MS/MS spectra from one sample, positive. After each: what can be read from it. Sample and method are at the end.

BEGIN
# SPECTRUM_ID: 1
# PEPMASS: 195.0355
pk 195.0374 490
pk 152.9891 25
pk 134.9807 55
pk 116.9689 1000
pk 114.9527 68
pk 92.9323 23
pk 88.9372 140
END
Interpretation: Likely inorganic or metal-containing ion. tR 137 s.

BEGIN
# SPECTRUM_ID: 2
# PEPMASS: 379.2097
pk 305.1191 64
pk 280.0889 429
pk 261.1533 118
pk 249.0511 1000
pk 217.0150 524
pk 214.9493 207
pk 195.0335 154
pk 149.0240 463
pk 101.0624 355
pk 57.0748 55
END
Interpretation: The ion is C21H31O6+. A better scan would help confirm this. tR 143 s.

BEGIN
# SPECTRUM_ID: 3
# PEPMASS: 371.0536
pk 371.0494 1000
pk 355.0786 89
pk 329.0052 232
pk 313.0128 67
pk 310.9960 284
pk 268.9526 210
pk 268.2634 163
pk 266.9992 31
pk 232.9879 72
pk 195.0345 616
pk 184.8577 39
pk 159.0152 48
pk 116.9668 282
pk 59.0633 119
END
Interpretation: Likely metal adduct ion. A better scan would help confirm this. tR 142 s.

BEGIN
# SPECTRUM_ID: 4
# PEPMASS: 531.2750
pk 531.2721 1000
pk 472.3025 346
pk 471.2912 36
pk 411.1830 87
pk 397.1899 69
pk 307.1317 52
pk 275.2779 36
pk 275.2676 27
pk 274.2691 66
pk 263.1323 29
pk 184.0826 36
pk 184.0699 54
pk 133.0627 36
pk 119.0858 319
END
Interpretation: Ion formula probably C33H39O6+. Another ion of the same compound would help confirm this. tR 138 s.

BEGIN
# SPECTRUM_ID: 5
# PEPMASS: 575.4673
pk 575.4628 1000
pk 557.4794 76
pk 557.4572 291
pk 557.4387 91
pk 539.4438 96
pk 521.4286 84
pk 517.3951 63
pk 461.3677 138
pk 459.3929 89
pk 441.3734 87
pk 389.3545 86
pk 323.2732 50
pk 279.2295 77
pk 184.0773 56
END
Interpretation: Ion formula probably C36H63O5+. A better scan would help confirm this. tR 141 s.

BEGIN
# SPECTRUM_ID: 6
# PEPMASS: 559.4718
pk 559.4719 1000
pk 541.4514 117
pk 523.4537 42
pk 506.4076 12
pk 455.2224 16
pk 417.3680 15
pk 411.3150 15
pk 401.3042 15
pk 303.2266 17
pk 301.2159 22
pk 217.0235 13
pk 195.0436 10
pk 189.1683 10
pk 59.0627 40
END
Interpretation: Ion formula probably C36H63O4+. Another ion of the same compound would help confirm this. tR 143 s.

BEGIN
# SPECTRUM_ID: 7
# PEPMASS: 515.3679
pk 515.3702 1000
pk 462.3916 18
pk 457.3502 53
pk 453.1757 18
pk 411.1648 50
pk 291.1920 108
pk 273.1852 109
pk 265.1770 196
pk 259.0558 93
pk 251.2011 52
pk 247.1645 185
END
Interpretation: Ion formula probably C30H52NaO5+. A better scan would help confirm this. tR 140 s.
Annotated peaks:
  251.2011 = C16H27O2+
  265.1770 = C14H26NaO3+
  273.1852 = C18H25O2+
  291.1920 = C16H28NaO3+
  515.3702 = C30H52NaO5+ precursor

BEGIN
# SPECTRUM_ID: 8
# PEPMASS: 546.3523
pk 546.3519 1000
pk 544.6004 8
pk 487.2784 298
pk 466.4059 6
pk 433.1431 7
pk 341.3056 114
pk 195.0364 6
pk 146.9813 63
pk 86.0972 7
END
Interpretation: Likely the lipid LPC 18:0 (C26H54NO7P, [M+Na]+). tR 141 s.
Annotated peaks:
  146.9813 = C2H5NaO4P+
  341.3056 = C21H41O3+
  487.2784 = C23H45NaO7P+
  546.3519 = C26H54NNaO7P+ precursor

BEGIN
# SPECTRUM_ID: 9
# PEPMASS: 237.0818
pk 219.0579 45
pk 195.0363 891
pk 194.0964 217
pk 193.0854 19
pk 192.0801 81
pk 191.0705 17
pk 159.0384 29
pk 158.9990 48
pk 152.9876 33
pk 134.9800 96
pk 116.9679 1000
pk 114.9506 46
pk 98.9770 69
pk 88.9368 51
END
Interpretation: Reads as calcium adduct ion (CaC8H21O3S+). tR 140 s.

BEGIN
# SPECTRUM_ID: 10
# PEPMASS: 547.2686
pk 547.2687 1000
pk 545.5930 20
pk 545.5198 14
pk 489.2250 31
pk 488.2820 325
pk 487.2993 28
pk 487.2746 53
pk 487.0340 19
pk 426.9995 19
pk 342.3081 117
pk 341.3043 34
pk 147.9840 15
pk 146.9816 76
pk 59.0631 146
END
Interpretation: Ion formula probably C25H45N2O7P2+. Another ion of the same compound would help confirm this. tR 139 s.

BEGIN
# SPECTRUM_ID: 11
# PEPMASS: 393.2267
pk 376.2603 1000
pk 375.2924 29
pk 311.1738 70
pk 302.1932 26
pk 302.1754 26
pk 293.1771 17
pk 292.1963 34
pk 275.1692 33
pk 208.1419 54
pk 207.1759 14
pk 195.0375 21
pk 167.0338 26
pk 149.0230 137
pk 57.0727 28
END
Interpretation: Ion formula probably C22H33O6+. A better scan would help confirm this. Some main peaks are unassigned, so the spectrum may be mixed. tR 137 s.

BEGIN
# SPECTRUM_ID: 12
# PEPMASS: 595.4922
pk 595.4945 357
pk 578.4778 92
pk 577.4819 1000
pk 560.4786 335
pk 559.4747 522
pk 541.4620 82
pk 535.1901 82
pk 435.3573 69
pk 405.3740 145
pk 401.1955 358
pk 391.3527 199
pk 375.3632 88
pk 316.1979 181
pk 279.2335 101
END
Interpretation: Likely formula C36H66O6 ([M+H]+, ion C36H67O6+). tR 141 s.
Annotated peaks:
  279.2335 = C18H31O2+
  375.3632 = C26H47O+
  405.3740 = C27H49O2+
  541.4620 = C36H61O3+
  559.4747 = C36H63O4+
  560.4786 = C36H64O4+•
  577.4819 = C36H65O5+
  595.4945 = C36H67O6+ precursor

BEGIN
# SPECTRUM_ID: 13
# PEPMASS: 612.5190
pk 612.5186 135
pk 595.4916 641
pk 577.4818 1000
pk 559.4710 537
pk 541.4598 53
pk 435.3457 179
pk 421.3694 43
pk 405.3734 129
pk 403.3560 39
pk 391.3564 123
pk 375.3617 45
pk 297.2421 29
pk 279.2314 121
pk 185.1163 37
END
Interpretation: Likely formula C36H66O6 ([M+NH4]+, ion C36H70NO6+). tR 144 s.
Annotated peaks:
  279.2314 = C18H31O2+
  375.3617 = C26H47O+
  391.3564 = C26H47O2+
  405.3734 = C27H49O2+
  421.3694 = C27H49O3+
  541.4598 = C36H61O3+
  559.4710 = C36H63O4+
  577.4818 = C36H65O5+
  595.4916 = C36H67O6+
  612.5186 = C36H70NO6+ precursor

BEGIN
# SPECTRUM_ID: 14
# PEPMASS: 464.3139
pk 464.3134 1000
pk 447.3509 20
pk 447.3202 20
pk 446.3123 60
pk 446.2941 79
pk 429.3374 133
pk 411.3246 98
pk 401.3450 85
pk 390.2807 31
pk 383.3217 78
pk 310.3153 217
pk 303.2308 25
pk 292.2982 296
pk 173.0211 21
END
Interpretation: Tentatively the lipid LPE O-18:2 (C23H46NO6P, [M+H]+). tR 138 s.

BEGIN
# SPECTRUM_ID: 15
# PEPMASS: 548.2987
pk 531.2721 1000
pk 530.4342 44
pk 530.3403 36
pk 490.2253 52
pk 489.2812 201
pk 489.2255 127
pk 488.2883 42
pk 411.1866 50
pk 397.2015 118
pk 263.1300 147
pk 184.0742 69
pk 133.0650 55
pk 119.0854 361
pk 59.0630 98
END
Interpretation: Likely formula C33H38O6 ([M+NH4]+, ion C33H42NO6+). tR 139 s.
Annotated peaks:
  119.0854 = C9H11+
  133.0650 = C9H9O+
  263.1300 = C18H17NO+•
  397.2015 = C24H29O5+
  489.2255 = C30H33O6+
  490.2253 = C29H32NO6+
  531.2721 = C33H39O6+

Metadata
Species: Homo sapiens
Study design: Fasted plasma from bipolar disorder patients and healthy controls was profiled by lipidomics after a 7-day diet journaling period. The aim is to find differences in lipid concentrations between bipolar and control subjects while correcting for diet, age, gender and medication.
Clinical group: bipolar disorder (type I)
Material: fasted plasma
Method: positive mode QTOF
Title: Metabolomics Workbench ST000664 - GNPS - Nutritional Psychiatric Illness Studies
